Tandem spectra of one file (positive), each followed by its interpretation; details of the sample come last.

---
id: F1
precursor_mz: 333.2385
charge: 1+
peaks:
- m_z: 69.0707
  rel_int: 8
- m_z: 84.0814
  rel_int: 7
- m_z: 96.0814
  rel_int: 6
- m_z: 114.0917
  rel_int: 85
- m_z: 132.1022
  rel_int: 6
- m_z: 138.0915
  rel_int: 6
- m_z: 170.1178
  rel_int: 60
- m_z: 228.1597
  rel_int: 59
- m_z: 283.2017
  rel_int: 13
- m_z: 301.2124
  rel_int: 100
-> Tentative composition C16H33N2O5+. tR 127 s.
Assigned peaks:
301.2124 C15H29N2O4+
283.2017 C15H27N2O3+
228.1597 C12H22NO3+
170.1178 C9H16NO2+
138.0915 C8H12NO+
132.1022 C6H14NO2+
114.0917 C6H12NO+
96.0814 C6H10N+
84.0814 C5H10N+
69.0707 C5H9+

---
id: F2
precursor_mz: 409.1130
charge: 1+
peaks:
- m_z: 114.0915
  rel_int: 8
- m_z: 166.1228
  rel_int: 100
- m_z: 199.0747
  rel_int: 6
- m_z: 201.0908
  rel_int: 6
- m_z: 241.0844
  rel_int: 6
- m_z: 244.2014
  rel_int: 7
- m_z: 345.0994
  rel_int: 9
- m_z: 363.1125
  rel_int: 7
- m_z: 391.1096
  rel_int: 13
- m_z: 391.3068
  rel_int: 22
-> Fragments with one fitting formula: 166.1228 C10H16NO+, 114.0915 C6H12NO+. tR 129 s.

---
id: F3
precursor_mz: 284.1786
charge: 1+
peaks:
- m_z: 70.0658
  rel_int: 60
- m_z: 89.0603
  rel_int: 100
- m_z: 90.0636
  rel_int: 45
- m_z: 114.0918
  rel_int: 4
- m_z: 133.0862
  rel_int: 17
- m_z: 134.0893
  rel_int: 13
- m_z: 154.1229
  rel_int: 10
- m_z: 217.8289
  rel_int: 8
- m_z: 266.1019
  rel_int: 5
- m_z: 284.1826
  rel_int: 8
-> Fragments with one fitting formula: 154.1229 C9H16NO+, 70.0658 C4H8N+. Often a marker: 70.0658 (proline immonium); isomers are possible. tR 131 s.

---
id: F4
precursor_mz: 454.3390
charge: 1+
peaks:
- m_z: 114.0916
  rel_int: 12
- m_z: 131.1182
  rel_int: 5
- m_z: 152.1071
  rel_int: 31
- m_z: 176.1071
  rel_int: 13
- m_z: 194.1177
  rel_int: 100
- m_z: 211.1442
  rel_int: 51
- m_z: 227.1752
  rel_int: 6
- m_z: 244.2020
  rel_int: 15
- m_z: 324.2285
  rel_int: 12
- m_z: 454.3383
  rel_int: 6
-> Fragments with one fitting formula: 152.1071 C9H14NO+, 131.1182 C6H15N2O+, 114.0916 C6H12NO+. tR 131 s.

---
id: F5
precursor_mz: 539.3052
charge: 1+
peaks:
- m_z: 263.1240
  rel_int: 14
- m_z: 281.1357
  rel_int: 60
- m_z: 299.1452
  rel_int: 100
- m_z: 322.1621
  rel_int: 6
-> Likely formula C12H22N2O4 ([2M+Na]+, ion C24H44N4NaO8+). Another ion of the same compound would help confirm this. tR 131 s.
Assigned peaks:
322.1621 C12H24N3O7+
299.1452 C10H23N2O8+
281.1357 C10H21N2O7+
263.1240 C10H19N2O6+

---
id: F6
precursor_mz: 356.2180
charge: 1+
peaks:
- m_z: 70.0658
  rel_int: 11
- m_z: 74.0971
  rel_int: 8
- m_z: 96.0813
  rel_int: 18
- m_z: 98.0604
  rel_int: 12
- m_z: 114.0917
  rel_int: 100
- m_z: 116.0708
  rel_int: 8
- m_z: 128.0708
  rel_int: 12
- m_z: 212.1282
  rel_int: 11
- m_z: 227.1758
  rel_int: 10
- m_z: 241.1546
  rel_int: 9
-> Tentative composition C17H30N3O5+. tR 133 s.
Assigned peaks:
241.1546 C12H21N2O3+
227.1758 C12H23N2O2+
212.1282 C11H18NO3+
128.0708 C6H10NO2+
116.0708 C5H10NO2+
114.0917 C6H12NO+
98.0604 C5H8NO+
96.0813 C6H10N+
74.0971 C4H12N+
70.0658 C4H8N+

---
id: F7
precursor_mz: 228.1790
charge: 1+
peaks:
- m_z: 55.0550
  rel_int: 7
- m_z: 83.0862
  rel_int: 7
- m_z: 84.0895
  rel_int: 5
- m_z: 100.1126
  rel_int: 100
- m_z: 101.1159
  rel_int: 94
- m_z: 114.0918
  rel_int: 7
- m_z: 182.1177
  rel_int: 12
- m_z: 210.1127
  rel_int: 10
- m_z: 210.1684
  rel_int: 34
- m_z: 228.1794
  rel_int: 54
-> Ion formula C12H23N2O2+; adduct and structure open. The selected precursor is its M+1 isotope peak. tR 134 s.

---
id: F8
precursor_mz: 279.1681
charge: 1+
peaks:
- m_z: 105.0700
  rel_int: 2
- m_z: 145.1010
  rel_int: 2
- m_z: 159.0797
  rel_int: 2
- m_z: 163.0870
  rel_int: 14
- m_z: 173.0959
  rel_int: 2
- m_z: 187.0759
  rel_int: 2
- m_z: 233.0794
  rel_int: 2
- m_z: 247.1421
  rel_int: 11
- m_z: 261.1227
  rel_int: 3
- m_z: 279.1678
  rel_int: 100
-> Tentative composition C13H24N2NaO3+. Another ion of the same compound would help confirm this. tR 134 s.

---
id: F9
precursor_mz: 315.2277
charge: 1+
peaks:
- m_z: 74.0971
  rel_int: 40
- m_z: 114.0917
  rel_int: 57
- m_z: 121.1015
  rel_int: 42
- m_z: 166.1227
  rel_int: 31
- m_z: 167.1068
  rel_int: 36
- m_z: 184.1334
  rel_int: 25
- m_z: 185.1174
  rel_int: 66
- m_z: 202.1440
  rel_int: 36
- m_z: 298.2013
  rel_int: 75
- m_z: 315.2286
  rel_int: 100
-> Likely formula C16H30N2O4 ([M+H]+, ion C16H31N2O4+). tR 136 s.
Assigned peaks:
315.2286 precursor
202.1440 C10H20NO3+
185.1174 C10H17O3+
184.1334 C10H18NO2+
167.1068 C10H15O2+
166.1227 C10H16NO+
121.1015 C9H13+
114.0917 C6H12NO+
74.0971 C4H12N+

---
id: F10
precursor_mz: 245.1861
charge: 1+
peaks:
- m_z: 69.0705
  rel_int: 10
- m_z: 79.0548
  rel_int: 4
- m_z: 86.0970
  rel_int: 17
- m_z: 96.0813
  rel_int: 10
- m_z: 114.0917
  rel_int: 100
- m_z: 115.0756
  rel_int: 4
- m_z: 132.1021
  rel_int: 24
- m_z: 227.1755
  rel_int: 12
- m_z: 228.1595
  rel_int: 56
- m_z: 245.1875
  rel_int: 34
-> [M+H]+ of C12H24N2O3, probably N-(6-aminohexanoyl)-6-aminohexanoic acid, NCCCCCC(=O)NCCCCCC(=O)O. tR 138 s.
Chance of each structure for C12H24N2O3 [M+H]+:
N-(6-aminohexanoyl)-6-aminohexanoic acid, NCCCCCC(=O)NCCCCCC(=O)O (73%)
other (27%)
Assigned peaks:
245.1875 precursor
228.1595 C12H22NO3+
227.1755 C12H23N2O2+
132.1021 C6H14NO2+
115.0756 C6H11O2+
114.0917 C6H12NO+
96.0813 C6H10N+
86.0970 C5H12N+
79.0548 C6H7+
69.0705 C5H9+

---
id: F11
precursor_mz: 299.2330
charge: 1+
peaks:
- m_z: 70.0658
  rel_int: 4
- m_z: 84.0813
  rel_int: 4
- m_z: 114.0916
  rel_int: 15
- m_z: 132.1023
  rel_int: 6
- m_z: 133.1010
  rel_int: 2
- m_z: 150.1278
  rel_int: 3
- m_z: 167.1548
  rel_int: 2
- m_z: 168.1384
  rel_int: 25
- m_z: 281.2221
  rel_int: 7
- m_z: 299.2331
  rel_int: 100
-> Tentative composition C16H31N2O3+. tR 140 s.
Assigned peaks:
299.2331 precursor
168.1384 C10H18NO+
167.1548 C10H19N2+
150.1278 C10H16N+
133.1010 C10H13+
132.1023 C6H14NO2+
114.0916 C6H12NO+
84.0813 C5H10N+
70.0658 C4H8N+

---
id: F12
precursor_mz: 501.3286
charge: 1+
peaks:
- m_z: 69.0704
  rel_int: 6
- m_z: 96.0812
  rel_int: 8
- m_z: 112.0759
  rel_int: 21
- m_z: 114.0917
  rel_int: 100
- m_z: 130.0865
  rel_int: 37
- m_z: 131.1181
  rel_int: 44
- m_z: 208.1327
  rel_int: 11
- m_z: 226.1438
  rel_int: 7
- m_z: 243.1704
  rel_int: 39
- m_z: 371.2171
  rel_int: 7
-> Fragments with one fitting formula: 131.1181 C6H15N2O+, 130.0865 C6H12NO2+, 114.0917 C6H12NO+, 112.0759 C6H10NO+, 96.0812 C6H10N+, 69.0704 C5H9+. tR 143 s.

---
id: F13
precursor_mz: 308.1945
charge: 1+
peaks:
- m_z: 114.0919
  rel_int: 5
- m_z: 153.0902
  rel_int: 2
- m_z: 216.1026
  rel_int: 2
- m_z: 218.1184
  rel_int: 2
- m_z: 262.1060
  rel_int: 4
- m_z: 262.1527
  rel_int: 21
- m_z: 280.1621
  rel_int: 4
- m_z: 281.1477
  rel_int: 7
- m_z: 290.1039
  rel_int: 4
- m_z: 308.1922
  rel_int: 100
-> Precursor loses C2H6O to 262.1527. Fragments with one fitting formula: 114.0919 C6H12NO+. tR 143 s.

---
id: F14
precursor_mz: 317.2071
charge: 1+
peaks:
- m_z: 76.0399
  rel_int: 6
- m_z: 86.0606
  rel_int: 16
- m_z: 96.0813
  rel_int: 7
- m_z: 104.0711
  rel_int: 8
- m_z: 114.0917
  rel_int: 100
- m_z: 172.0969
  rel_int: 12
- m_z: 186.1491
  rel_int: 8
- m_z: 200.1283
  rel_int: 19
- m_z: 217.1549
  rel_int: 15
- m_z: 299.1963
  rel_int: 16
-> Tentatively CC(C)(C)OC(=O)NCCCCCC(=O)NCCCC(=O)O or a related isomer (C15H28N2O5, [M+H]+). tR 146 s.
Chance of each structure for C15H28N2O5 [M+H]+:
CC(C)(C)OC(=O)NCCCCCC(=O)NCCCC(=O)O (12%)
other (88%)
Assigned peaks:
217.1549 C10H21N2O3+
200.1283 C10H18NO3+
186.1491 C10H20NO2+
172.0969 C8H14NO3+
114.0917 C6H12NO+
104.0711 C4H10NO2+
96.0813 C6H10N+
86.0606 C4H8NO+
76.0399 C2H6NO2+

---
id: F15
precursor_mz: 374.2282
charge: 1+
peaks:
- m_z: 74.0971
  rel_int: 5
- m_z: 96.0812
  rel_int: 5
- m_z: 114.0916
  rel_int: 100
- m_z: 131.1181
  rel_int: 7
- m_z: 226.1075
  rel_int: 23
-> Fragments with one fitting formula: 131.1181 C6H15N2O+, 114.0916 C6H12NO+, 96.0812 C6H10N+. Tentative formulas, best first: C17H32N3O6+ 0.45. tR 147 s.

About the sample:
Source given for the study: environmental samples
MS platform: Q Exactive HF
Preparation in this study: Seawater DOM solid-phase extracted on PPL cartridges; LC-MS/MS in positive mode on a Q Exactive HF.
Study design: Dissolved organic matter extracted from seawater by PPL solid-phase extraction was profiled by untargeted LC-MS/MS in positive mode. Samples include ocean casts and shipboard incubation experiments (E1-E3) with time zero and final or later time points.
Sample: extract: PPL solid-phase extraction; method: LC-MS/MS positive mode, Q Exactive HF; setting: incubation experiment E1; material: seawater dissolved organic matter
Data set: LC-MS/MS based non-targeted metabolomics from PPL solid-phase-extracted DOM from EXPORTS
